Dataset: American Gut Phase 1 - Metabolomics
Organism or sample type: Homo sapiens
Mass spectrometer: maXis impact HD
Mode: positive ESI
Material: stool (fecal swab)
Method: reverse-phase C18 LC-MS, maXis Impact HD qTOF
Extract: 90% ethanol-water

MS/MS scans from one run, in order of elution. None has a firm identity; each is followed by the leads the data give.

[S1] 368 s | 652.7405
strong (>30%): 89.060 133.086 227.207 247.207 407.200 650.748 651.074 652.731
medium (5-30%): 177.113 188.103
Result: Small ions: 133.086 C6H13O3+, 89.060 C4H9O2+. Commonly read as 133.086 (polyethylene glycol unit), 89.060 (polyethylene glycol unit), though other structures fit. No formula scored well. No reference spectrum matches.

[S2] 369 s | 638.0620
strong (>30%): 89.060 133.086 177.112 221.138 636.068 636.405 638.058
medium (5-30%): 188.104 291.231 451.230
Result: Small ions: 89.060 C4H9O2+. Commonly read as 89.060 (polyethylene glycol unit), though other structures fit. No formula scored well. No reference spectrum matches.

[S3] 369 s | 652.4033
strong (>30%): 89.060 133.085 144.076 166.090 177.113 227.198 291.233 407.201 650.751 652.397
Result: Small ions: 144.076 C5H10N3O2+, 89.060 C4H9O2+. Commonly read as 89.060 (polyethylene glycol unit), though other structures fit. No formula scored well. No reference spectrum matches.

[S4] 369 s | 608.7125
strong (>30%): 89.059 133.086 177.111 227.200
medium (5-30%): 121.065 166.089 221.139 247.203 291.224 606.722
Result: Small ions: 121.065 C8H9O+, 89.059 C4H9O2+. Commonly read as 89.059 (polyethylene glycol unit), though other structures fit. No formula scored well. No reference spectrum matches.

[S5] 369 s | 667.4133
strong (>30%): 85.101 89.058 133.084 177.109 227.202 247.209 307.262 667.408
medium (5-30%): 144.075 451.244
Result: Small ions: 144.075 C5H10N3O2+, 85.101 C6H13+. No formula scored well. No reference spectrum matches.

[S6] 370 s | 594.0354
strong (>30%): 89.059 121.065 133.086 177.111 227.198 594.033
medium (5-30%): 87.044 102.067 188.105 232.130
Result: Small ions: 121.065 C8H9O+, 89.059 C4H9O2+, 87.044 C4H7O2+. Commonly read as 89.059 (polyethylene glycol unit), though other structures fit. No formula scored well. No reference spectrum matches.

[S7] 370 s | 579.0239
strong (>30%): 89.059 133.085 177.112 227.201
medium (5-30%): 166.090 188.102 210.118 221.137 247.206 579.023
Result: Small ions: 89.059 C4H9O2+. Commonly read as 89.059 (polyethylene glycol unit), though other structures fit. No formula scored well. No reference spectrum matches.

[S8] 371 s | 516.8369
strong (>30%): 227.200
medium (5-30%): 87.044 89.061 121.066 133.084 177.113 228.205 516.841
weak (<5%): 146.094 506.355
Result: Small ions: 89.061 C4H9O2+, 87.044 C4H7O2+. Commonly read as 89.061 (polyethylene glycol unit), though other structures fit. No formula scored well. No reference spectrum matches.

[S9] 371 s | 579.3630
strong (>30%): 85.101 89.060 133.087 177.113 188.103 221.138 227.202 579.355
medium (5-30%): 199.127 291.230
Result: Small ions: 89.060 C4H9O2+, 85.101 C6H13+. Commonly read as 89.060 (polyethylene glycol unit), though other structures fit. No formula scored well. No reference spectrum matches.

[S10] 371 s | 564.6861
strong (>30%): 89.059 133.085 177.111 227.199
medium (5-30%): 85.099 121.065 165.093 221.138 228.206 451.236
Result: Small ions: 89.059 C4H9O2+. Commonly read as 89.059 (polyethylene glycol unit), though other structures fit. No formula scored well. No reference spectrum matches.

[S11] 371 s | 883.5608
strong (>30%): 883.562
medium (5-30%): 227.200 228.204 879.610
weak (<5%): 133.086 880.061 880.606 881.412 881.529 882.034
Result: Tentatively CCCCCCCCCCCC(=O)OCCOCCOCCOCCOCCOCCOCCOCCOCCOCCOCCOCCOCCOCCOCCO or a related isomer (C42H84O17, [M+Na]+).

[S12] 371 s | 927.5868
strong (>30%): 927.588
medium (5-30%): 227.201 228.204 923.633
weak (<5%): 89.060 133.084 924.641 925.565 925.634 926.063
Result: Best ion formula, uncertain: C44H88NaO18+. A better scan would help confirm this.

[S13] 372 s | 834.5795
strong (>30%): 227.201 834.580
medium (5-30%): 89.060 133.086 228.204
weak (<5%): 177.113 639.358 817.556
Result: [M+NH4]+ of C40H80O16; probably CCCCCCCCCCCC(=O)OCCOCCOCCOCCOCCOCCOCCOCCOCCOCCOCCOCCOCCOCCO or a near isomer. Confidence 0.76.
Peaks: 89.060: C4H9O2+ | 133.086: C6H13O3+ | 227.201: C14H27O2+ | 834.580: C40H84NO16+ (precursor)
Chance of each structure for C40H80O16 [M+NH4]+: CCCCCCCCCCCC(=O)OCCOCCOCCOCCOCCOCCOCCOCCOCCOCCOCCOCCOCCOCCO (0.76) | other (0.24)

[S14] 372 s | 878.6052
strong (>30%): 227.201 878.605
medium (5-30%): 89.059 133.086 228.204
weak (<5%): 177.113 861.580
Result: [M+NH4]+ of C42H84O17; probably CCCCCCCCCCCC(=O)OCCOCCOCCOCCOCCOCCOCCOCCOCCOCCOCCOCCOCCOCCOCCO or a near isomer. Confidence 0.76.
Peaks: 89.059: C4H9O2+ | 133.086: C6H13O3+ | 227.201: C14H27O2+ | 878.605: C42H88NO17+ (precursor)
Chance of each structure for C42H84O17 [M+NH4]+: CCCCCCCCCCCC(=O)OCCOCCOCCOCCOCCOCCOCCOCCOCCOCCOCCOCCOCCOCCOCCO (0.76) | other (0.24)

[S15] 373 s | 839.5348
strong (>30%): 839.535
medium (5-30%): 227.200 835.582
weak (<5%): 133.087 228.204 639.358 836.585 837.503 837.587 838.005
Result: Tentatively CCCCCCCCCCCC(=O)OCCOCCOCCOCCOCCOCCOCCOCCOCCOCCOCCOCCOCCOCCO or a related isomer (C40H80O16, [M+Na]+).

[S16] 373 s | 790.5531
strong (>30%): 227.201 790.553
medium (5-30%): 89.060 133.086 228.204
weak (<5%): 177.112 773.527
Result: [M+NH4]+ of C38H76O15; probably CCCCCCCCCCCC(=O)OCCOCCOCCOCCOCCOCCOCCOCCOCCOCCOCCOCCOCCO or a near isomer. Confidence 0.74.
Peaks: 89.060: C4H9O2+ | 133.086: C6H13O3+ | 227.201: C14H27O2+ | 773.527: C38H77O15+ | 790.553: C38H80NO15+ (precursor)
Chance of each structure for C38H76O15 [M+NH4]+: CCCCCCCCCCCC(=O)OCCOCCOCCOCCOCCOCCOCCOCCOCCOCCOCCOCCOCCO (0.74) | other (0.26)

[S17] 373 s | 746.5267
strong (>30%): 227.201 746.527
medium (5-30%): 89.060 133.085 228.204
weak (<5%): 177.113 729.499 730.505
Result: [M+NH4]+ of C36H72O14; probably CCCCCCCCCCCC(=O)OCCOCCOCCOCCOCCOCCOCCOCCOCCOCCOCCOCCO or a near isomer. Class: Fatty Acyls. Confidence 0.72.
Peaks: 89.060: C4H9O2+ | 133.085: C6H13O3+ | 227.201: C14H27O2+ | 729.499: C36H73O14+ | 746.527: C36H76NO14+ (precursor)
Chance of each structure for C36H72O14 [M+NH4]+: CCCCCCCCCCCC(=O)OCCOCCOCCOCCOCCOCCOCCOCCOCCOCCOCCOCCO (0.72) | other (0.28)

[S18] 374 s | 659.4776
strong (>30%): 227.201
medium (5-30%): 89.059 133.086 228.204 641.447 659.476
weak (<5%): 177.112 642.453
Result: Small ions: 133.086 C6H13O3+, 89.059 C4H9O2+. No formula scored well. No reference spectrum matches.

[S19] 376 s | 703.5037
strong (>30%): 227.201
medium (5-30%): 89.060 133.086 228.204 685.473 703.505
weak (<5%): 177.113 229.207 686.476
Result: Best ion formula, uncertain: C34H72NO13+. What was isolated is the M+1 isotope of that ion. Confidence 0.65.

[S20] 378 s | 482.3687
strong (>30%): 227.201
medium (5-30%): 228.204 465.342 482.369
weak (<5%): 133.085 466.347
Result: [M+NH4]+ of C24H48O8; probably CCCCCCCCCCCC(=O)OCCOCCOCCOCCOCCOCCO or a near isomer. Confidence 0.77.
Peaks: 227.201: C14H27O2+ | 465.342: C24H49O8+ | 482.369: C24H52NO8+ (precursor)
Chance of each structure for C24H48O8 [M+NH4]+: CCCCCCCCCCCC(=O)OCCOCCOCCOCCOCCOCCO (0.77) | other (0.23)

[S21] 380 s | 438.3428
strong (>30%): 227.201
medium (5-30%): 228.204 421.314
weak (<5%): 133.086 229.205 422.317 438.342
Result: [M+NH4]+ of C22H44O7; probably CCCCCCCCCCCC(=O)OCCOCCOCCOCCOCCO or a near isomer. Confidence 0.75.
Peaks: 227.201: C14H27O2+ | 421.314: C22H45O7+ | 438.342: C22H48NO7+ (precursor)
Chance of each structure for C22H44O7 [M+NH4]+: CCCCCCCCCCCC(=O)OCCOCCOCCOCCOCCO (0.75) | other (0.25)

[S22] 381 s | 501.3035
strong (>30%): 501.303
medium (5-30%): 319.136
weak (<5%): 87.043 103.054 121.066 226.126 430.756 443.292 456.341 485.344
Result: Best ion formula, uncertain: C24H46NaO9+. A better scan would help confirm this.

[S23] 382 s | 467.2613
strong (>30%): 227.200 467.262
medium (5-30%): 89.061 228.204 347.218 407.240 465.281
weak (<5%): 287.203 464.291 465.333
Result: Best ion formula, uncertain: C23H40NaO8+. A better scan would help confirm this. Confidence 0.84.
Peaks: 227.200: C14H27O2+ | 347.218: C19H32NaO4+ | 407.240: C21H36NaO6+ | 467.262: C23H40NaO8+ (precursor)

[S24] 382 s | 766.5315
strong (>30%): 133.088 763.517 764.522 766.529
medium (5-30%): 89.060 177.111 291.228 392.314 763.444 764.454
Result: Best ion formula, uncertain: C39H76NO13+.

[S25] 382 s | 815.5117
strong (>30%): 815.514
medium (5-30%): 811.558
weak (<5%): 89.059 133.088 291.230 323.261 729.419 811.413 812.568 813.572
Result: Best ion formula, uncertain: C41H76NaO14+. This ion alone may not settle the call.

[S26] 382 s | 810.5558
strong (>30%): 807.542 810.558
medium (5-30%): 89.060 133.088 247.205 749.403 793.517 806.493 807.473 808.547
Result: Best ion formula, uncertain: C41H80NO14+. A better scan would help confirm this.

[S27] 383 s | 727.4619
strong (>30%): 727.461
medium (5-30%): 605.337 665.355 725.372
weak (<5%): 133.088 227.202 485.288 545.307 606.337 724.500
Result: Best ion formula, uncertain: C37H68NaO12+. This ion alone may not settle the call.

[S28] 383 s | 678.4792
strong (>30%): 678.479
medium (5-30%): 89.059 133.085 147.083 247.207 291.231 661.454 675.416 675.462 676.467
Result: Likely formula C35H64O11 ([M+NH4]+, ion C35H68NO11+).

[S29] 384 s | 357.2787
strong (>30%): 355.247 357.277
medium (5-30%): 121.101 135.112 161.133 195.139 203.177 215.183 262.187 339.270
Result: Ion formula C24H37O2+; adduct and structure open.

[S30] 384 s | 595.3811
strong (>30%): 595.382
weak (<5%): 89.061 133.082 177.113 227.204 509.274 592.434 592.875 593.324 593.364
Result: Best ion formula, uncertain: C31H56NaO9+. A better scan would help confirm this.

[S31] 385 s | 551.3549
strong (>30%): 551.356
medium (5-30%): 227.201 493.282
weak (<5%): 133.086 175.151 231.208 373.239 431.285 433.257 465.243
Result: Best ion formula, uncertain: C31H51O8+. A better scan would help confirm this. Confidence 0.76.
Peaks: 227.201: C14H27O2+ | 373.239: C23H33O4+ | 433.257: C25H37O6+ | 493.282: C27H41O8+ | 551.356: C31H51O8+ (precursor)

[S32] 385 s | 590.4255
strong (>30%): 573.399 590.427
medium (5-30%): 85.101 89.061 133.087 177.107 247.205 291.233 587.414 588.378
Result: Ion formula C31H60NO9+; adduct and structure open.

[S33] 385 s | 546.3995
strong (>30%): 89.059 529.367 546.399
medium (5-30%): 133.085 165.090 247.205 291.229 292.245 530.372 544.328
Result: Likely formula C29H52O8 ([M+NH4]+, ion C29H56NO8+).

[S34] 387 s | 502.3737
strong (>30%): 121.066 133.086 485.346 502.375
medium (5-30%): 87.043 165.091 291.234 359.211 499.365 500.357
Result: Best ion formula, uncertain: C27H52NO7+. Confidence 0.83.
Peaks: 87.043: C4H7O2+ | 121.066: C8H9O+ | 165.091: C10H13O2+ | 485.346: C27H49O7+ | 502.375: C27H52NO7+ (precursor)
Chance of each structure for C27H48O7 [M+NH4]+: CCCCCCCCCc1ccc(OCCOCCOCCOCCOCCOCCO)cc1 (0.38) | CCCCCCCCCc1ccccc1OCCOCCOCCOCCOCCOCCO (0.09) | CCCCCCCCCOCCOCCOCCOCCOCCOCCOc1ccccc1 (0.06) | other (0.47)
